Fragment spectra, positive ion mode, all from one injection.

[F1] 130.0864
m/z: 56.050 Int.: 30,
m/z: 58.066 Int.: 23,
m/z: 70.066 Int.: 82 "C4H8N+",
m/z: 72.081 Int.: 31,
m/z: 84.045 Int.: 928 "C4H6NO+",
m/z: 84.081 Int.: 999 "C5H10N+",
m/z: 85.048 Int.: 26,
m/z: 85.085 Int.: 41,
m/z: 102.022 Int.: 41,
m/z: 107.001 Int.: 38,
m/z: 112.112 Int.: 192,
m/z: 113.116 Int.: 25,
m/z: 114.092 Int.: 22,
m/z: 130.086 Int.: 350 "precursor"
Annotation?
[M+H]+ of C6H11NO2; best candidate, uncertain: Pipecolic acid, O=C(O)C1CCCCN1. Likely class: Carboxylic acids and derivatives. Retention 20 s.
Ranked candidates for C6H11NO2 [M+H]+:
- 0.69 Pipecolic acid, O=C(O)C1CCCCN1
- 0.31 something else

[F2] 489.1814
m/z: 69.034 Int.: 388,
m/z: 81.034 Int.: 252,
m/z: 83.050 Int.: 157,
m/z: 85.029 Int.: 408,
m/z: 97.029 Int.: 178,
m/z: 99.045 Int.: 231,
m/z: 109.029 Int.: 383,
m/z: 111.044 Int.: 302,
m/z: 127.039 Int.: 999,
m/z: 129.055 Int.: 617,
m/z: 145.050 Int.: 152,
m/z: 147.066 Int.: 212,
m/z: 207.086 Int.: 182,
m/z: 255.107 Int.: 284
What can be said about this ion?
Low-mass fragments fit 147.066 C6H11O4+, 145.050 C6H9O4+, 129.055 C6H9O3+, 127.039 C6H7O3+, 111.044 C6H7O2+, 109.029 C6H5O2+, 99.045 C5H7O2+, 97.029 C5H5O2+, 85.029 C4H5O2+, 83.050 C5H7O+, 81.034 C5H5O+, 69.034 C4H5O+. Retention 22 s.

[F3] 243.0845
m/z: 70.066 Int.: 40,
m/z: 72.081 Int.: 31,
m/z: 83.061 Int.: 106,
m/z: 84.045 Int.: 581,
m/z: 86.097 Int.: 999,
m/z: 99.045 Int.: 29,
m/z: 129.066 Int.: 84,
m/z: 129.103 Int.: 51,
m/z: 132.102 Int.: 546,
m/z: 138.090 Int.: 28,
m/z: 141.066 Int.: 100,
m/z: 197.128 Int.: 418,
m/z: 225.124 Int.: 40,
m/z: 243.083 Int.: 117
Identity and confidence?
Low-mass fragments fit 141.066 C6H9N2O2+, 84.045 C4H6NO+, 83.061 C4H7N2+. Often a marker: 84.045 (glutamate or glutamine fragment); isomers are possible. Retention 40 s.

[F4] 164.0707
m/z: 63.046 Int.: 23,
m/z: 72.077 Int.: 26,
m/z: 95.050 Int.: 31,
m/z: 116.966 Int.: 40,
m/z: 119.086 Int.: 41,
m/z: 136.076 Int.: 999 "C8H10NO+",
m/z: 137.079 Int.: 56,
m/z: 141.978 Int.: 115,
m/z: 164.070 Int.: 273 "precursor"
Best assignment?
Ion C9H10NO2+, likely [M+H]+ of C9H9NO2; structure open. A better scan would help confirm this. Retention 121 s.
Ranked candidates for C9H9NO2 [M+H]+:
- 0.10 6-methyl-4H-1,2-benzoxazin-3-one, Cc1ccc2c(c1)CC(=O)NO2
- 0.07 5-methyl-4H-1,2-benzoxazin-3-one, Cc1cccc2c1CC(=O)NO2
- 0.06 3,4-dihydro-2H-pyrano[3,2-c]pyridine-8-carbaldehyde, O=Cc1cncc2c1OCCC2
- 0.77 something else

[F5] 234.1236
m/z: 57.007 Int.: 53,
m/z: 57.064 Int.: 61,
m/z: 198.103 Int.: 155 "C12H12N3+",
m/z: 216.047 Int.: 139,
m/z: 216.113 Int.: 797 "C12H14N3O+",
m/z: 219.035 Int.: 99,
m/z: 219.121 Int.: 67,
m/z: 234.124 Int.: 999 "precursor"
What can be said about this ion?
Ion formula probably C12H16N3O2+. Retention 133 s.

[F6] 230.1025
m/z: 70.066 Int.: 112 "C4H8N+",
m/z: 86.097 Int.: 82 "C5H12N+",
m/z: 93.091 Int.: 60,
m/z: 96.045 Int.: 107 "C5H6NO+",
m/z: 98.060 Int.: 66 "C5H8NO+",
m/z: 126.055 Int.: 282 "C6H8NO2+",
m/z: 129.103 Int.: 64,
m/z: 144.066 Int.: 999 "C6H10NO3+",
m/z: 182.081 Int.: 736 "C9H12NO3+",
m/z: 183.093 Int.: 72,
m/z: 184.093 Int.: 64,
m/z: 185.133 Int.: 97,
m/z: 212.092 Int.: 118 "C10H14NO4+",
m/z: 230.103 Int.: 260 "precursor"
Which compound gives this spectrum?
Ion formula probably C10H16NO5+. Retention 136 s.

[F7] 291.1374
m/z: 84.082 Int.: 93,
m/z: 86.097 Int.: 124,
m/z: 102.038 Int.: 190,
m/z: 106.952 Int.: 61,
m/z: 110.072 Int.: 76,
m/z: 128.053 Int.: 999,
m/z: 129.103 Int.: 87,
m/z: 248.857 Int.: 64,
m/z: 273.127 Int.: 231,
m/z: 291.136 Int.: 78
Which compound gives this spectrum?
Precursor loses H2O to 273.127. Candidate ion formulas, none certain: C12H23N2O4S+, score 0.79. The first would be C12H22N2O4S as [M+H]+. Assuming C12H23N2O4S+: fragment formulas: 273.127 C12H21N2O3S+, 129.103 C6H13N2O+, 128.053 C6H10NS+, 102.038 C4H8NS+, 86.097 C5H12N+, 84.082 C5H10N+. Retention 144 s.

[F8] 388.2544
m/z: 68.087 Int.: 39,
m/z: 70.066 Int.: 76,
m/z: 84.082 Int.: 42,
m/z: 86.097 Int.: 180,
m/z: 89.060 Int.: 999 "C4H9O2+ (piece *CCOCCO)",
m/z: 113.060 Int.: 66 "C6H9O2+",
m/z: 133.086 Int.: 679 "C6H13O3+ (piece *CCOCCOCCO)",
m/z: 173.129 Int.: 84,
m/z: 177.112 Int.: 185 "C8H17O4+ (piece *CCOCCOCCOCCO)",
m/z: 218.232 Int.: 40,
m/z: 227.176 Int.: 58,
m/z: 236.964 Int.: 54,
m/z: 277.175 Int.: 45,
m/z: 371.227 Int.: 204 "C16H35O9+"
Identity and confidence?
Likely Octaethylene glycol, OCCOCCOCCOCCOCCOCCOCCOCCO (C16H34O9, [M+NH4]+). Likely class: Organooxygen compounds. Retention 148 s.
Ranked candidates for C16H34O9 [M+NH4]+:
- 0.89 Octaethylene glycol, OCCOCCOCCOCCOCCOCCOCCOCCO
- 0.11 something else

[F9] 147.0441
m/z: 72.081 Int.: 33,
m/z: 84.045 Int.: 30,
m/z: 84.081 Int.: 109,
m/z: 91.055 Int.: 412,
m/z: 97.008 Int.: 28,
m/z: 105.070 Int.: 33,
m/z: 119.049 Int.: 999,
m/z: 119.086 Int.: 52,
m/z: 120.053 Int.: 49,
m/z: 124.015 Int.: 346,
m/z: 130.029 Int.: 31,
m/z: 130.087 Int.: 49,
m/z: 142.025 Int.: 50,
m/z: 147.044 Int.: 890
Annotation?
Precursor loses CO to 119.049. Low-mass fragments fit 91.055 C7H7+, 84.081 C5H10N+. Often a marker: 91.055 (benzyl or tropylium); isomers are possible. Retention 155 s.

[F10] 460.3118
m/z: 76.905 Int.: 64,
m/z: 84.082 Int.: 77,
m/z: 84.113 Int.: 60,
m/z: 86.097 Int.: 166,
m/z: 89.060 Int.: 999 "C4H9O2+",
m/z: 133.086 Int.: 936 "C6H13O3+",
m/z: 177.112 Int.: 256 "C8H17O4+",
m/z: 268.790 Int.: 77,
m/z: 283.693 Int.: 66,
m/z: 386.764 Int.: 83,
m/z: 415.253 Int.: 225
Which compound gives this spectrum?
Ion C20H46NO10+, likely [M+NH4]+ of C20H42O10; structure open. Likely class: Organooxygen compounds. Retention 157 s.
Ranked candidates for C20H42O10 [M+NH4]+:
- 0.30 PEG-10EO, CCOCCOCCOCCOCCOCCOCCOCCOCCOCCO
- 0.28 OCCOCCOCCOCCOCCCCOCCOCCOCCOCCO
- 0.42 something else

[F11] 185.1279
m/z: 56.965 Int.: 20,
m/z: 72.081 Int.: 42 "C4H10N+",
m/z: 84.960 Int.: 86,
m/z: 86.097 Int.: 999 "C5H12N+",
m/z: 87.101 Int.: 23,
m/z: 126.091 Int.: 28,
m/z: 129.070 Int.: 58,
m/z: 138.055 Int.: 21,
m/z: 142.078 Int.: 71,
m/z: 143.085 Int.: 28,
m/z: 155.966 Int.: 25,
m/z: 157.102 Int.: 24,
m/z: 157.133 Int.: 120 "C8H17N2O+",
m/z: 172.145 Int.: 24
Best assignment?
Ion formula probably C9H17N2O2+. A better scan would help confirm this. Retention 165 s.

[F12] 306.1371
m/z: 83.086 Int.: 195 "C6H11+",
m/z: 95.086 Int.: 346 "C7H11+",
m/z: 100.022 Int.: 206 "C4H6NS+",
m/z: 138.091 Int.: 226 "C8H12NO+",
m/z: 146.027 Int.: 685 "C5H8NO2S+",
m/z: 149.071 Int.: 265,
m/z: 167.081 Int.: 535,
m/z: 180.102 Int.: 578 "C10H14NO2+",
m/z: 201.095 Int.: 782 "C10H17O2S+",
m/z: 228.106 Int.: 367 "C11H18NO2S+",
m/z: 232.121 Int.: 277,
m/z: 288.127 Int.: 489 "C13H22NO4S+",
m/z: 289.156 Int.: 999,
m/z: 306.138 Int.: 830 "precursor"
What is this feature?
Ion C13H24NO5S+, likely [M+H]+ of C13H23NO5S; structure open. Retention 172 s.

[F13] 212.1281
m/z: 55.055 Int.: 341 "C4H7+",
m/z: 56.965 Int.: 59,
m/z: 81.070 Int.: 69 "C6H9+",
m/z: 83.086 Int.: 535 "C6H11+",
m/z: 97.102 Int.: 101 "C7H13+",
m/z: 124.112 Int.: 94 "C8H14N+",
m/z: 125.096 Int.: 68 "C8H13O+",
m/z: 126.092 Int.: 999 "C7H12NO+",
m/z: 138.128 Int.: 78 "C9H16N+",
m/z: 152.108 Int.: 92 "C9H14NO+",
m/z: 157.101 Int.: 64,
m/z: 166.123 Int.: 121 "C10H16NO+",
m/z: 194.118 Int.: 300 "C11H16NO2+",
m/z: 212.128 Int.: 424 "precursor"
Best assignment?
Ion C11H18NO3+, likely [M+H]+ of C11H17NO3; structure open. Retention 198 s.

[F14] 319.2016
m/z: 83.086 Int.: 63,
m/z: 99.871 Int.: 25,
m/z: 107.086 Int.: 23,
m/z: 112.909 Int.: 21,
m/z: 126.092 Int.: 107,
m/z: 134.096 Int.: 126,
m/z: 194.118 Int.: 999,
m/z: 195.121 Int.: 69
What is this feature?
Candidate ion formulas, none certain: C18H27N2O3+, score 0.89. The first would be C18H26N2O3 as [M+H]+. Assuming C18H27N2O3+: peaks explained: 194.118 C11H16NO2+, 134.096 C9H12N+, 126.092 C7H12NO+, 83.086 C6H11+. Retention 201 s.

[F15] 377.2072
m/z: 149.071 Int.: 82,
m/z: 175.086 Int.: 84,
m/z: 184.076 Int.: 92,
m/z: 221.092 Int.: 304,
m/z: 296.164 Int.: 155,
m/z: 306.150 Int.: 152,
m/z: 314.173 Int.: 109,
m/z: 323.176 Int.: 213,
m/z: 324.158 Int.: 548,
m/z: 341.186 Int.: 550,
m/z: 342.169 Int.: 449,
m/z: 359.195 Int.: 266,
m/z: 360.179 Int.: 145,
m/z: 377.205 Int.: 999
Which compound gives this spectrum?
Precursor loses 2 H2O to 341.186, 3 H2O to 323.176. Retention 208 s.

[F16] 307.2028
m/z: 75.875 Int.: 34,
m/z: 83.086 Int.: 38,
m/z: 107.086 Int.: 57 "C8H11+",
m/z: 122.097 Int.: 304 "C8H12N+",
m/z: 126.092 Int.: 116 "C7H12NO+",
m/z: 164.107 Int.: 126 "C10H14NO+",
m/z: 181.107 Int.: 61,
m/z: 182.118 Int.: 999 "C10H16NO2+",
m/z: 183.120 Int.: 62,
m/z: 247.181 Int.: 215 "C15H23N2O+",
m/z: 262.108 Int.: 47
What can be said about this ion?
Ion formula probably C17H27N2O3+. Retention 224 s.

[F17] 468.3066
m/z: 67.055 Int.: 83 "C5H7+",
m/z: 81.071 Int.: 63 "C6H9+",
m/z: 95.061 Int.: 85 "C5H7N2+",
m/z: 110.072 Int.: 634 "C5H8N3+",
m/z: 112.087 Int.: 91 "C5H10N3+",
m/z: 119.086 Int.: 64 "C9H11+",
m/z: 120.081 Int.: 81 "C8H10N+",
m/z: 121.102 Int.: 87 "C9H13+",
m/z: 133.101 Int.: 63 "C10H13+",
m/z: 156.077 Int.: 455 "C6H10N3O2+",
m/z: 295.229 Int.: 62,
m/z: 343.167 Int.: 73,
m/z: 422.302 Int.: 116 "C23H40N3O4+",
m/z: 468.307 Int.: 999 "precursor"
Which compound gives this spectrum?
Ion C24H42N3O6+, likely [M+H]+ of C24H41N3O6; structure open. Retention 225 s.

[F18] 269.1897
m/z: 81.070 Int.: 44 "C6H9+",
m/z: 95.086 Int.: 75 "C7H11+",
m/z: 143.086 Int.: 44 "C11H11+",
m/z: 157.101 Int.: 58 "C12H13+",
m/z: 159.117 Int.: 56 "C12H15+",
m/z: 175.112 Int.: 127 "C12H15O+",
m/z: 181.101 Int.: 55 "C14H13+",
m/z: 189.127 Int.: 54 "C13H17O+",
m/z: 195.117 Int.: 92 "C15H15+",
m/z: 209.132 Int.: 89 "C16H17+",
m/z: 213.127 Int.: 67 "C15H17O+",
m/z: 223.148 Int.: 49 "C17H19+",
m/z: 251.179 Int.: 261,
m/z: 269.190 Int.: 999 "precursor"
Which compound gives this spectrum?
The ion is C19H25O+. Retention 238 s.
Ranked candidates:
- 0.14 CC12CCC(O)CC1=CCC1=C2CCC2(C)C(=O)CCC12 as [M+H-H2O]+
- 0.13 CC12CCC3C(C=CC4=CC=CCC43C)C1CCC2=O as [M+H]+
- 0.73 something else

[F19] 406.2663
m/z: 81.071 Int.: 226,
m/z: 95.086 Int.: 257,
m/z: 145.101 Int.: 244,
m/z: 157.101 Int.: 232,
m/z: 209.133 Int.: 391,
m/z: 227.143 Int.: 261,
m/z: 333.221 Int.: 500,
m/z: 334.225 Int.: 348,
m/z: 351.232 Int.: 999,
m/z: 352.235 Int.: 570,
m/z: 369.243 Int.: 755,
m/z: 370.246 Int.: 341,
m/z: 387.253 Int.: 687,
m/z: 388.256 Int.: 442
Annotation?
Ion C24H37O5+, likely [M+H]+ of C24H36O5; structure open. Likely class: Steroids and steroid derivatives. The selected precursor is its M+1 isotope peak. Retention 241 s.

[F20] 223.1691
m/z: 55.055 Int.: 56 "C4H7+",
m/z: 67.055 Int.: 75 "C5H7+",
m/z: 69.071 Int.: 45 "C5H9+",
m/z: 79.055 Int.: 154 "C6H7+",
m/z: 81.071 Int.: 66 "C6H9+",
m/z: 83.050 Int.: 119 "C5H7O+",
m/z: 93.070 Int.: 183 "C7H9+",
m/z: 95.086 Int.: 60 "C7H11+",
m/z: 107.086 Int.: 99 "C8H11+",
m/z: 111.044 Int.: 89 "C6H7O2+",
m/z: 121.065 Int.: 40 "C8H9O+",
m/z: 121.101 Int.: 50 "C9H13+",
m/z: 177.164 Int.: 145 "C13H21+",
m/z: 223.169 Int.: 999 "precursor"
Identity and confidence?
Ion C14H23O2+, likely [M+H]+ of C14H22O2; structure open. Retention 243 s.

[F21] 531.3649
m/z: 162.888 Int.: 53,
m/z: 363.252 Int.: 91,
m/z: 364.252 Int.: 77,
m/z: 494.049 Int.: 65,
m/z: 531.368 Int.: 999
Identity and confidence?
Ion formula probably C30H52NaO6+. A better scan would help confirm this. Retention 265 s.

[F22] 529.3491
m/z: 110.072 Int.: 117,
m/z: 156.077 Int.: 162,
m/z: 313.878 Int.: 69,
m/z: 332.085 Int.: 61,
m/z: 361.236 Int.: 86 "C20H34NaO4+",
m/z: 529.353 Int.: 999 "precursor"
Which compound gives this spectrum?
Ion formula probably C30H50NaO6+. A better scan would help confirm this. Retention 266 s.

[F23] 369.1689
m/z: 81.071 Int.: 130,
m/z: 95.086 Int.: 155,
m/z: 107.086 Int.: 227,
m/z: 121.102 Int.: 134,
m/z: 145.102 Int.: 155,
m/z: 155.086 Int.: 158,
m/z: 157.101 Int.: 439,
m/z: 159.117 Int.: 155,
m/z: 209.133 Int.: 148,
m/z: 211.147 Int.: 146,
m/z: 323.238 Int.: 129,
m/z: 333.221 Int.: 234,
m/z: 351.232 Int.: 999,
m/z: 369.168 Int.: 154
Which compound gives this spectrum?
Low-mass fragments fit 159.117 C12H15+, 157.101 C12H13+, 155.086 C12H11+, 145.102 C11H13+, 121.102 C9H13+, 107.086 C8H11+, 95.086 C7H11+, 81.071 C6H9+. Retention 267 s.

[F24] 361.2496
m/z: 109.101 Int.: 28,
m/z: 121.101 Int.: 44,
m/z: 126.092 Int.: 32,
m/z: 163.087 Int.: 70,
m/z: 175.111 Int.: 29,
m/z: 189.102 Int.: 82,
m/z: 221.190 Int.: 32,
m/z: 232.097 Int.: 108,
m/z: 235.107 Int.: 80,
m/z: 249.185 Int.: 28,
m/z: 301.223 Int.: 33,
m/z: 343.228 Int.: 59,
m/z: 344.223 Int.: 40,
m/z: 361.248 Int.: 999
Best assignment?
Low-mass fragments fit 126.092 C7H12NO+, 121.101 C9H13+, 109.101 C8H13+. Retention 269 s.

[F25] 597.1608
m/z: 137.060 Int.: 487 "C8H9O2+",
m/z: 153.019 Int.: 117 "C7H5O4+",
m/z: 180.102 Int.: 312,
m/z: 191.034 Int.: 66 "C10H7O4+",
m/z: 241.050 Int.: 67 "C14H9O4+",
m/z: 315.087 Int.: 424 "C17H15O6+",
m/z: 329.066 Int.: 164 "C17H13O7+",
m/z: 341.065 Int.: 80,
m/z: 345.182 Int.: 92,
m/z: 346.182 Int.: 135,
m/z: 462.095 Int.: 999 "C25H18O9+•",
m/z: 463.098 Int.: 150,
m/z: 471.268 Int.: 85,
m/z: 473.084 Int.: 65
Annotation?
Ion C30H29O13+, likely [M+H]+ of C30H28O13; structure open. A better scan would help confirm this. Retention 270 s.

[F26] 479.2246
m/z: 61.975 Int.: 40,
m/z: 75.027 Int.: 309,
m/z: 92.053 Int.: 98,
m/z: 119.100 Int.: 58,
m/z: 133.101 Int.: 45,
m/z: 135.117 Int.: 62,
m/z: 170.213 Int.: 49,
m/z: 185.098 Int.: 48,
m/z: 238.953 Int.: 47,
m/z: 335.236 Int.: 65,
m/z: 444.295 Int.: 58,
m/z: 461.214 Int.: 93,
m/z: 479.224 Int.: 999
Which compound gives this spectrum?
Low-mass fragments fit 135.117 C10H15+, 133.101 C10H13+. Retention 274 s.

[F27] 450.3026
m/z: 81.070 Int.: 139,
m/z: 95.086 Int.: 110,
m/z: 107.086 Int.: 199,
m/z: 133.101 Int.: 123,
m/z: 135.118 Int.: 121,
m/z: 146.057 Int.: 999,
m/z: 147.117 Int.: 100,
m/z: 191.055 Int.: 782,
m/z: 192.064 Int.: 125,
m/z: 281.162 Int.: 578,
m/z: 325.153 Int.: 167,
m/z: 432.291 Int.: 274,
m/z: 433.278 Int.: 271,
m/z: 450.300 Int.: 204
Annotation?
Precursor loses NH3 to 433.278. Low-mass fragments fit 147.117 C11H15+, 133.101 C10H13+, 107.086 C8H11+, 95.086 C7H11+, 81.070 C6H9+. Retention 274 s.

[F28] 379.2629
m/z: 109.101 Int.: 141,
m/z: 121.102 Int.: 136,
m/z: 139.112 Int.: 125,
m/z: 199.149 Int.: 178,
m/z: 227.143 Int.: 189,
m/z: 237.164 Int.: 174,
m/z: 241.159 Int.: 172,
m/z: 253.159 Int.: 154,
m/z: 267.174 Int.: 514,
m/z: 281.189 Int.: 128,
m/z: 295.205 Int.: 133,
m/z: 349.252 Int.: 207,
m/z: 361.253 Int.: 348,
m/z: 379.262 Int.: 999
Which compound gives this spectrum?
Precursor loses H2O to 361.253, CH2O to 349.252. Low-mass fragments fit 139.112 C9H15O+, 121.102 C9H13+, 109.101 C8H13+. Retention 276 s.

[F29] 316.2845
m/z: 55.055 Int.: 52 "C4H7+",
m/z: 81.070 Int.: 90 "C6H9+",
m/z: 83.086 Int.: 62 "C6H11+",
m/z: 95.086 Int.: 160 "C7H11+",
m/z: 97.102 Int.: 52 "C7H13+",
m/z: 109.102 Int.: 78 "C8H13+",
m/z: 149.132 Int.: 104 "C11H17+",
m/z: 222.281 Int.: 58,
m/z: 252.268 Int.: 999,
m/z: 253.273 Int.: 88,
m/z: 270.279 Int.: 782 "C17H36NO+",
m/z: 271.281 Int.: 52,
m/z: 298.274 Int.: 306 "C18H36NO2+",
m/z: 316.285 Int.: 280 "precursor"
Annotation?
Ion C18H38NO3+, likely [M+H]+ of C18H37NO3; structure open. Retention 285 s.
Ranked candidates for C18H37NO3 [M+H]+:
- 0.30 2-amino-3-hydroxyoctadecanoic acid, CCCCCCCCCCCCCCCC(O)C(N)C(=O)O
- 0.11 2-amino-18-hydroxyoctadecanoic acid, NC(CCCCCCCCCCCCCCCCO)C(=O)O
- 0.06 2-amino-12-hydroxyoctadecanoic acid, CCCCCCC(O)CCCCCCCCCC(N)C(=O)O
- 0.53 something else

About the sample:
Sample origin: Rattus norvegicus
Mass spectrometer: Q Exactive
Material: feces
Treatment: prebiotic diet (GOS and polydextrose)
Sleep: ad libitum
Time: time point 3
Method: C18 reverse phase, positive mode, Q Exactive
Strain: Sprague Dawley
Extract: methanol-water methanol-water (1:1)
Latitude and longitude as deposited: 42.06 N, 87.67 W
Dataset: ONR Primary - Stool and Plasma
